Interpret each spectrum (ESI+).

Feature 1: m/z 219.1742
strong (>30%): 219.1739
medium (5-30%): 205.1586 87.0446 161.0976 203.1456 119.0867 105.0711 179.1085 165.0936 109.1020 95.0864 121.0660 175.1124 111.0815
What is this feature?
Tentative composition C15H23O+. It comes off at 0.5 min.

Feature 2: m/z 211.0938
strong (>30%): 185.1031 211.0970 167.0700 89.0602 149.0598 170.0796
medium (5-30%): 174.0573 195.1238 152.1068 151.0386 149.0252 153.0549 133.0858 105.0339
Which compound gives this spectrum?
Small ions: 153.0549 C8H9O3+, 89.0602 C4H9O2+. It comes off at 0.7 min.

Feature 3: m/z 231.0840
strong (>30%): 85.0289 [C4H5O2+] 231.0836 [precursor]
medium (5-30%): 173.0805 [C8H13O4+ (H3NaO2 lost)] 126.0914 188.1179 84.0813
weak (<5%): 187.0860 94.0655 95.0608 112.0761
Annotation?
Tentative composition C8H16NaO6+. The call may need more than this one scan. It comes off at 0.6 min.

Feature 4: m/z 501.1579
strong (>30%): 501.1580 [precursor]
medium (5-30%): 317.0838 [C11H18NaO9+]
weak (<5%): 369.1205 341.0890 317.0511 [C12H13O10+] 114.0674 137.0611 206.0559 [C9H11NaO4+•] 220.9142 257.0096
What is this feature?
Tentative composition C20H30NaO13+. It comes off at 0.7 min.
Candidates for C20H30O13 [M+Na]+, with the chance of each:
  Kelampayoside A, COc1cc(OC2OC(COC3OCC(O)(CO)C3O)C(O)C(O)C2O)cc(OC)c1OC (18%)
  other (82%)

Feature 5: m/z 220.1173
strong (>30%): 90.0554 [C3H8NO2+] 202.1072 [C9H16NO4+ (H2O lost)] 176.1182 220.1195 [precursor]
medium (5-30%): 184.0965 [C9H14NO3+ (2 H2O lost)] 95.0608 175.0865 116.0344 [C4H6NO3+] 191.0616 185.0832 132.1018 [C6H14NO2+ (C3H4O3 lost)] 181.0717 124.0757 [C7H10NO+ (C2H8O4 lost)] 158.0604
What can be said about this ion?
Likely pantothenic acid, CC(C)(CO)C(O)C(=O)NCCC(=O)O (C9H17NO5, [M+H]+). It comes off at 0.7 min.
Candidates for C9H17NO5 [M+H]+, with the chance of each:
  pantothenic acid, CC(C)(CO)C(O)C(=O)NCCC(=O)O (88%)
  other (12%)

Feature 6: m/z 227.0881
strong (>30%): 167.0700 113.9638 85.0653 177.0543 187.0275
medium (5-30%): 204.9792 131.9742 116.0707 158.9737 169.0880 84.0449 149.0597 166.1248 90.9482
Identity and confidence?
Small ions: 85.0653 C5H9O+. It comes off at 0.5 min.

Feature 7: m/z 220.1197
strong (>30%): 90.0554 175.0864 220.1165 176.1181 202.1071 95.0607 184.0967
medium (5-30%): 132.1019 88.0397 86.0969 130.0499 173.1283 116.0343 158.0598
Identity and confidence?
Small ions: 130.0499 C5H8NO3+, 116.0343 C4H6NO3+, 95.0607 C5H7N2+, 90.0554 C3H8NO2+, 88.0397 C3H6NO2+, 86.0969 C5H12N+. It comes off at 0.6 min.

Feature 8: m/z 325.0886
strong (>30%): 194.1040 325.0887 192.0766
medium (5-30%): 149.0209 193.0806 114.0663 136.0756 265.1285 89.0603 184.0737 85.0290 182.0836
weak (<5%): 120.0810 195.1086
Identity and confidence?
Tentative composition C13H18NaO8+. A better scan would help confirm this. It comes off at 0.6 min.

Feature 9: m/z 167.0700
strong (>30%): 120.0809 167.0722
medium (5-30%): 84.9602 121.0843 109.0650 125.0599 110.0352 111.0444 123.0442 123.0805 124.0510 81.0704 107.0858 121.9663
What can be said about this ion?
Precursor loses C2H2O to 125.0599. Small ions: 125.0599 C7H9O2+, 123.0442 C7H7O2+, 111.0444 C6H7O2+, 109.0650 C7H9O+, 107.0858 C8H11+, 81.0704 C6H9+. It comes off at 0.7 min.

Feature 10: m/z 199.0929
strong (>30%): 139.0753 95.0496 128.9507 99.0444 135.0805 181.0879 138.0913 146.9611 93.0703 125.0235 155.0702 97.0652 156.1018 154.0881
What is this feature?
No annotation. It comes off at 0.6 min.

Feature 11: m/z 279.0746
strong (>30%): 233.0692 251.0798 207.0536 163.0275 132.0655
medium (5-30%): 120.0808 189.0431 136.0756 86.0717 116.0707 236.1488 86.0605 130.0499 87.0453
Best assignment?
Precursor loses CO to 251.0798, CH2O2 to 233.0692. Small ions: 132.0655 C5H10NO3+, 130.0499 C5H8NO3+, 120.0808 C8H10N+, 116.0707 C5H10NO2+, 86.0605 C4H8NO+. It comes off at 0.6 min.

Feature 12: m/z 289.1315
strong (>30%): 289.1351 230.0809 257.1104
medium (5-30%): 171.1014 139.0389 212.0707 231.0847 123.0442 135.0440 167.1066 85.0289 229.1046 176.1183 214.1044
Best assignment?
Small ions: 123.0442 C7H7O2+, 85.0289 C4H5O2+. It comes off at 0.8 min.

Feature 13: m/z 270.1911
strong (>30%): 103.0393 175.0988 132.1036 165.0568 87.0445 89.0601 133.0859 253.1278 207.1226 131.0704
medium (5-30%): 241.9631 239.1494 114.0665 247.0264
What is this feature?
Ion C11H28NO6+, likely [M+NH4]+ of C11H24O6; structure open. It comes off at 0.8 min.

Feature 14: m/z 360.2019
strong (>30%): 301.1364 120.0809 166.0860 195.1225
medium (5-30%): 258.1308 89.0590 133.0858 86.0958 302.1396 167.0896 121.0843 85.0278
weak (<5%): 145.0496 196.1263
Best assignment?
Small ions: 120.0809 C8H10N+, 89.0590 C4H9O2+, 86.0958 C5H12N+, 85.0278 C4H5O2+. It comes off at 0.6 min.

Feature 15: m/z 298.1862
strong (>30%): 253.1277 [C10H21O7+ (C2H7N lost)] 89.0602 [C4H9O2+] 133.0860 103.0393 [C4H7O3+] 207.1228 [C9H19O5+ (C3H9NO2 lost)] 87.0444 [C4H7O2+] 235.1180 [C10H19O6+ (C2H9NO lost)] 116.0710 114.0665 131.0719 166.0724 239.1521
medium (5-30%): 136.1137 119.0871
Annotation?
Tentative composition C12H28NO7+. It comes off at 0.8 min.

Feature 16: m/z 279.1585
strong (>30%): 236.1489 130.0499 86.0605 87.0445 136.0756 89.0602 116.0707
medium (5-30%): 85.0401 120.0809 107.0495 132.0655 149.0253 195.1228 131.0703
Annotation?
Small ions: 120.0809 C8H10N+, 116.0707 C5H10NO2+, 107.0495 C7H7O+, 89.0602 C4H9O2+, 87.0445 C4H7O2+, 86.0605 C4H8NO+, 85.0401 C3H5N2O+. It comes off at 0.7 min.

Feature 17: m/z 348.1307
strong (>30%): 348.1296 [precursor] 303.1082 [C14H15N4O4+ (CH3NO lost)] 137.0595 [C8H9O2+] 216.0881 [C10H10N5O+]
medium (5-30%): 251.0793 233.0694 201.1234 114.0663 [C4H8N3O+] 203.0954 86.0969 [C5H12N+] 290.1954 176.0820 [C9H10N3O+] 171.1011 [C9H15O3+] 188.0813 [C10H10N3O+]
Identity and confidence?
Likely Kinetin Riboside, OCC1OC(n2cnc3c(NCc4ccco4)ncnc32)C(O)C1O (C15H17N5O5, [M+H]+). It comes off at 0.6 min.
Candidates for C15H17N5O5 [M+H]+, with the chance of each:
  Kinetin Riboside, OCC1OC(n2cnc3c(NCc4ccco4)ncnc32)C(O)C1O (81%)
  other (19%)

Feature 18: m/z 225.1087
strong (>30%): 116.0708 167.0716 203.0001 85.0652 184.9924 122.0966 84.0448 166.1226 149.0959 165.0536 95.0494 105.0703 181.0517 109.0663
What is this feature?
Small ions: 116.0708 C5H10NO2+, 85.0652 C5H9O+. It comes off at 0.7 min.

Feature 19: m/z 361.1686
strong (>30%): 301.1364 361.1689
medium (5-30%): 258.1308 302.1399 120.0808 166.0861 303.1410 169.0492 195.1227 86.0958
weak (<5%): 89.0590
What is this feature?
Small ions: 120.0808 C8H10N+, 86.0958 C5H12N+. It comes off at 0.6 min.

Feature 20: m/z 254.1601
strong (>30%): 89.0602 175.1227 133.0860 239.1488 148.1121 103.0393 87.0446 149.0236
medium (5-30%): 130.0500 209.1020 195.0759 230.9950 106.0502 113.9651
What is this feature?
Composition C10H24NO6+; not identified further. It comes off at 0.7 min.

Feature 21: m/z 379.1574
strong (>30%): 379.1569 [precursor] 217.1043 [C8H18NaO5+]
medium (5-30%): 218.1079 120.0810 114.0663
weak (<5%): 166.0887 110.0727 156.0786
Which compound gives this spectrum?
Ion C14H28NaO10+, likely [M+Na]+ of C14H28O10; structure open. It comes off at 0.6 min.
Candidates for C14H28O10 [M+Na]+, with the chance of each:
  OCCOCCOCCOCCOC1OC(CO)C(O)C(O)C1O (48%)
  other (52%)

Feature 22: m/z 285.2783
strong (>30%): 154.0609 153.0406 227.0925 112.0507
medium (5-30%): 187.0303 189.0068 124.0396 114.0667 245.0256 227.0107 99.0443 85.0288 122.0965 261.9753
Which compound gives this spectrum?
Tentative composition C18H37O2+. Much of the strong signal is not assigned to this ion. It comes off at 0.5 min.

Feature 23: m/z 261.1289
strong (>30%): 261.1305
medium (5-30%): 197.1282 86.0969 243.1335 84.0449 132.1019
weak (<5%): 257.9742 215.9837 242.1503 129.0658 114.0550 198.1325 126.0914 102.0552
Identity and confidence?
Small ions: 102.0552 C4H8NO2+, 86.0969 C5H12N+, 84.0449 C4H6NO+. It comes off at 0.7 min.

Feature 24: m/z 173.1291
strong (>30%): 100.0760 [C5H10NO+ (C3H7NO lost)] 112.0759 [C6H10NO+ (C2H7NO lost)] 99.0919 [C5H11N2+ (C3H6O2 lost)]
medium (5-30%): 149.9401 117.1023 [C5H13N2O+ (C3H4O lost)] 84.0813 [C5H10N+ (C3H7NO2 lost)] 151.9373 87.0445 [C4H7O2+ (C4H10N2 lost)] 99.0443 [C5H7O2+ (C3H10N2 lost)] 130.0862 [C6H12NO2+ (C2H5N lost)] 97.0651 [C6H9O+ (C2H8N2O lost)] 115.0755 [C6H11O2+ (C2H6N2 lost)] 173.1280 [precursor] 90.9036
Annotation?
Ion C8H17N2O2+, likely [M+H]+ of C8H16N2O2; structure open. It comes off at 0.6 min.

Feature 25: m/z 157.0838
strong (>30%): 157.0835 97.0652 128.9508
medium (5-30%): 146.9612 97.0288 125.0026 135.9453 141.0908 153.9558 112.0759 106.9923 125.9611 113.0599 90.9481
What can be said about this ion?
Tentative composition C6H14NaO3+. The call may need more than this one scan. Much of the strong signal is not assigned to this ion. It comes off at 0.7 min.

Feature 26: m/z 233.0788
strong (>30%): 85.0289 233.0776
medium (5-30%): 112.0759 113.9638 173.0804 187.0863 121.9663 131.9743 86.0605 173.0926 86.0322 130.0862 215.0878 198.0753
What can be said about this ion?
Small ions: 112.0759 C6H10NO+, 86.0605 C4H8NO+, 85.0289 C4H5O2+. It comes off at 0.6 min.

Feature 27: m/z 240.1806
strong (>30%): 195.1225 [C8H19O5+ (C2H7N lost)] 89.0602 [C4H9O2+]
medium (5-30%): 133.0859 196.1258 177.1119
weak (<5%): 151.0964 [C6H15O4+ (C4H11NO lost)] 107.0705 [C4H11O3+]
Annotation?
Likely 3,6,9,12-Tetraoxatetradecan-1-ol, CCOCCOCCOCCOCCO (C10H22O5, [M+NH4]+). Likely class: Organooxygen compounds. It comes off at 0.5 min.
Candidates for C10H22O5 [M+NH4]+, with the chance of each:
  3,6,9,12-Tetraoxatetradecan-1-ol, CCOCCOCCOCCOCCO (73%)
  other (27%)

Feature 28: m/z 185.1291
strong (>30%): 126.0914 [C7H12NO+ (C2H5NO lost)]
medium (5-30%): 125.1074 [C7H13N2+ (C2H4O2 lost)] 185.1283 [precursor] 143.1178 [C7H15N2O+ (C2H2O lost)] 127.0948 98.0604 [C5H8NO+ (C4H9NO lost)] 125.0598 [C7H9O2+ (C2H8N2 lost)] 81.0704 [C6H9+] 100.0760 [C5H10NO+ (C4H7NO lost)] 141.0909 [C8H13O2+ (CH4N2 lost)]
weak (<5%): 109.0650 [C7H9O+ (C2H8N2O lost)] 163.9401 139.0754 97.0652
What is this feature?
Ion C9H17N2O2+, likely [M+H]+ of C9H16N2O2; structure open. It comes off at 0.7 min.
Candidates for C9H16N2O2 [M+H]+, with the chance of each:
  N-[3-(2-oxopyrrolidin-1-yl)propyl]acetamide, CC(=O)NCCCN1CCCC1=O (47%)
  other (53%)

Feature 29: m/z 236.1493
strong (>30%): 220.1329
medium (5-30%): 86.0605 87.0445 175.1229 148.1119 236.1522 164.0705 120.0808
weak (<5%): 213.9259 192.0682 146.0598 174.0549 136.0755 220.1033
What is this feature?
Tentative composition C10H22NO5+. Much of the strong signal is not assigned to this ion. It comes off at 0.7 min.

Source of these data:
Source given for the study: environmental samples
Instrument: Q Exactive
Material: surface swab
Setting: roommates apartment
Extract: 50% ethanol swab
Dataset: MS Human Habitat Group 4
Keywords: Room, floor, furniture, environment
